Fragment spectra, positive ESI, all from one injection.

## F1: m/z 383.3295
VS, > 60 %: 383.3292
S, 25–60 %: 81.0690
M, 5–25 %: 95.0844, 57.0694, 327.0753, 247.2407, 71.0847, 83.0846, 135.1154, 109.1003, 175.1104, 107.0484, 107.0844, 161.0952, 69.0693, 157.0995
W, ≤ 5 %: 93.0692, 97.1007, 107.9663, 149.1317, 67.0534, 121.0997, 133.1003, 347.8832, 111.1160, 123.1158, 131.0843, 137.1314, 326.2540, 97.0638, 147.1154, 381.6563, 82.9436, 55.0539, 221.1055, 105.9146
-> [M+H]+ of C27H42O; a weak lead is 3,5-cholestadien-7-one, CC(C)CCCC(C)C1CCC2C3C(=O)C=C4C=CCCC4(C)C3CCC12C or something close to it. Likely class: Steroids and steroid derivatives. tR 11.3 min.
Fragment ions: 383.3292 C27H43O+ (precursor) | 247.2407 C18H31+ (C9H12O lost) | 175.1104 C12H15O+ | 161.0952 C11H13O+ | 157.0995 C12H13+ | 149.1317 C11H17+ | 147.1154 C11H15+ | 137.1314 C10H17+ | 135.1154 C10H15+ | 133.1003 C10H13+ | 131.0843 C10H11+ | 123.1158 C9H15+ | 121.0997 C9H13+ | 111.1160 C8H15+ | 109.1003 C8H13+ | 107.0844 C8H11+ | 107.0484 C7H7O+ | 97.1007 C7H13+ | 97.0638 C6H9O+ | 95.0844 C7H11+ | 93.0692 C7H9+ | 83.0846 C6H11+ | 81.0690 C6H9+ | 71.0847 C5H11+ | 69.0693 C5H9+ | 67.0534 C5H7+ | 57.0694 C4H9+ | 55.0539 C4H7+
Candidates for C27H42O [M+H]+, with the chance of each: 3,5-cholestadien-7-one, CC(C)CCCC(C)C1CCC2C3C(=O)C=C4C=CCCC4(C)C3CCC12C, p=41% | CC(C)CCCC(C)C1CCC2C3=CC=C4CC(=O)CCC4(C)C3CCC21C, p=20% | CC(C)CCCC(C)C1CCC2C3=CC(=O)C4CC=CCC4(C)C3CCC21C, p=6% | none of these, p=33%

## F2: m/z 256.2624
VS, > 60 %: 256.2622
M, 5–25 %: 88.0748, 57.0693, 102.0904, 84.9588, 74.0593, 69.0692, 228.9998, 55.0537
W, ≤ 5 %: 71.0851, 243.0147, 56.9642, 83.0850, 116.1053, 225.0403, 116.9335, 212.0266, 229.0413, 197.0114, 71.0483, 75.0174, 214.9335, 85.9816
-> [M+H]+ of C16H33NO; probably Palmitamide, CCCCCCCCCCCCCCCC(N)=O or a near isomer. Likely class: Fatty Acyls. tR 11.3 min.
Fragment ions: 256.2622 C16H34NO+ (precursor) | 116.1053 C6H14NO+ (C10H20 lost) | 102.0904 C5H12NO+ (C11H22 lost) | 88.0748 C4H10NO+ (C12H24 lost) | 83.0850 C6H11+ (C10H23NO lost) | 74.0593 C3H8NO+ (C13H26 lost) | 71.0851 C5H11+ (C11H23NO lost) | 71.0483 C4H7O+ (C12H27N lost) | 69.0692 C5H9+ (C11H25NO lost) | 57.0693 C4H9+ (C12H25NO lost) | 55.0537 C4H7+
Candidates for C16H33NO [M+H]+, with the chance of each: Palmitamide, CCCCCCCCCCCCCCCC(N)=O, p=44% | none of these, p=56%

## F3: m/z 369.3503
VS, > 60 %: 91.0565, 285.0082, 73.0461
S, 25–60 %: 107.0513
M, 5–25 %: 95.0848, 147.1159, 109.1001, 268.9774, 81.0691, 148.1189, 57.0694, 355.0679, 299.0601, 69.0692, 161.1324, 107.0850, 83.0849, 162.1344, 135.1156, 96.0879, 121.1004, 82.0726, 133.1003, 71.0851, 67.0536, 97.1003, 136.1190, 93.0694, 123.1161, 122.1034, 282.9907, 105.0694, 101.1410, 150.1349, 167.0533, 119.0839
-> Ion formula C27H45+; adduct and structure open. This scan alone may not settle the call. Much of the strong signal is not assigned to this ion. tR 11.3 min.

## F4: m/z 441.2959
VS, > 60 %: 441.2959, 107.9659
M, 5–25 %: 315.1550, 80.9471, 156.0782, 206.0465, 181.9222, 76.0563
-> Tentative composition C26H42NaO4+. tR 11.3 min.

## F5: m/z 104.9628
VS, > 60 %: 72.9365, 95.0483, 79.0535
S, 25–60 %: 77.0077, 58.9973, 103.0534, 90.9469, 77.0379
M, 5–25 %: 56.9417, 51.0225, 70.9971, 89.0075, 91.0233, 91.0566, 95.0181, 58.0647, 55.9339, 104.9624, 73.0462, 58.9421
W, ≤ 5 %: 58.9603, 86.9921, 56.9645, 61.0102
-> Precursor loses CH4O to 72.9365. Formula: undetermined. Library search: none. tR 11.3 min.

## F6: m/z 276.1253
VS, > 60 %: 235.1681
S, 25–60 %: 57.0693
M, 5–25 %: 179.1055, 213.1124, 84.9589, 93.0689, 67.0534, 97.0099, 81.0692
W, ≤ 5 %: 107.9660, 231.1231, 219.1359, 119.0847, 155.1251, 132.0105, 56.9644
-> Ion formula C12H22NO4S+; adduct and structure open. This scan alone may not settle the call. Much of the strong signal is not assigned to this ion. tR 11.3 min.

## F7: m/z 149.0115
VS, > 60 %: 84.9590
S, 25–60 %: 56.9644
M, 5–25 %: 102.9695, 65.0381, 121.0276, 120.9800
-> Likely calcium adduct ion: CaC3H9O4+. This scan alone may not settle the call. tR 11.3 min.

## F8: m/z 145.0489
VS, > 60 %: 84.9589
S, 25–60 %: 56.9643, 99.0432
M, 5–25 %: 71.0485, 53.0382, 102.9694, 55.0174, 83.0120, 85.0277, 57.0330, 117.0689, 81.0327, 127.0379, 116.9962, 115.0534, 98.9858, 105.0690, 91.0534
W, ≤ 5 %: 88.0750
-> Ion formula C6H9O4+; adduct and structure open. Possibly formed in the source. Much of the strong signal is not assigned to this ion. tR 11.3 min.

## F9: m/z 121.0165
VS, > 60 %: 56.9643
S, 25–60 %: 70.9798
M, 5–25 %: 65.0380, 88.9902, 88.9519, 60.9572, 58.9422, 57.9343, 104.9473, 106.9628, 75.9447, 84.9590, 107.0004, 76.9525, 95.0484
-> Likely calcium adduct ion: CaC2H9O3+. tR 11.3 min.

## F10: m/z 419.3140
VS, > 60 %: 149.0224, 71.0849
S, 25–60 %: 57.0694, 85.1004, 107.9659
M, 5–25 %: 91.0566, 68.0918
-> Tentative formulas, best first: C26H43O4+ (75% of fragment height). If right, neutral C26H42O4, [M+H]+. Under C26H43O4+: assigned ions: 149.0224 C8H5O3+, 85.1004 C6H13+, 71.0849 C5H11+, 57.0694 C4H9+. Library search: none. tR 11.3 min.

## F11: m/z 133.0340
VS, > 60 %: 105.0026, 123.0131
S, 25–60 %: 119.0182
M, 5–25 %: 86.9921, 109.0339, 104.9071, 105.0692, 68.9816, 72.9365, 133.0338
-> Likely magnesium adduct ion: MgC3H9O4+. tR 11.4 min.

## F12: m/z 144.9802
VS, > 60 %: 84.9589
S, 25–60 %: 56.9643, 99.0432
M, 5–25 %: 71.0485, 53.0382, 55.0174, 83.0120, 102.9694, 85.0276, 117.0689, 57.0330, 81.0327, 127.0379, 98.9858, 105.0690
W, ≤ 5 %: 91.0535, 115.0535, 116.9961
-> Precursor loses C2H2O to 102.9694, C2H4O2 to 84.9589. Low-mass fragments fit 83.0120 C4H3O2+. Formula: undetermined. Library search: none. tR 11.4 min.

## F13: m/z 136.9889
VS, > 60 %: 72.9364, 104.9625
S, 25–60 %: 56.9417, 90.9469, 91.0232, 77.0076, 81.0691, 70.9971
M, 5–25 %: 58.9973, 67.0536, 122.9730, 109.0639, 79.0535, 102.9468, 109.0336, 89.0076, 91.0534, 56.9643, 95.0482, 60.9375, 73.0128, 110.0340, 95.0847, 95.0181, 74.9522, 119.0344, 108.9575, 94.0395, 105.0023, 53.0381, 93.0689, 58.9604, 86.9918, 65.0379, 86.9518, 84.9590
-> Likely iron adduct ion: FeC2H9O3+. tR 11.4 min.

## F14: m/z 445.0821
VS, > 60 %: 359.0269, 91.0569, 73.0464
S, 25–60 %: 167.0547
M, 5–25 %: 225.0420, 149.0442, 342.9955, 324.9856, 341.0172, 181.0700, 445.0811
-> Reads as siloxane background ion. tR 11.4 min.

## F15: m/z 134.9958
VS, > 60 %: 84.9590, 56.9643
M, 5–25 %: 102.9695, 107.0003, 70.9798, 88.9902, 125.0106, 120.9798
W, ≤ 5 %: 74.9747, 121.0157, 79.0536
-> Likely calcium adduct ion: CaC2H7O4+. tR 11.4 min.

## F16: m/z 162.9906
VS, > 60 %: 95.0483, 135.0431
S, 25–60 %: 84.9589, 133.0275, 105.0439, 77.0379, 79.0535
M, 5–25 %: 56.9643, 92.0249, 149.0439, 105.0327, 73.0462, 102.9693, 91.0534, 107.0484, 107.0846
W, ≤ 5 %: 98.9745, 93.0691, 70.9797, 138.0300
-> Likely calcium adduct ion: CaC3H7O5+. tR 11.4 min.

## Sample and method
Organism or sample type: Homo sapiens
Instrument: Orbitrap Fusion Lumos
Preparation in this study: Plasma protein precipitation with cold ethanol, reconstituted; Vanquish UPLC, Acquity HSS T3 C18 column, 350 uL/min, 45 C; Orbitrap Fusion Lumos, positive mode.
Run details: method: C18 HSS T3, positive mode; material: plasma (NIST RM 8231 suite); extract: cold ethanol protein precipitation; group: suite 2 material A
Title: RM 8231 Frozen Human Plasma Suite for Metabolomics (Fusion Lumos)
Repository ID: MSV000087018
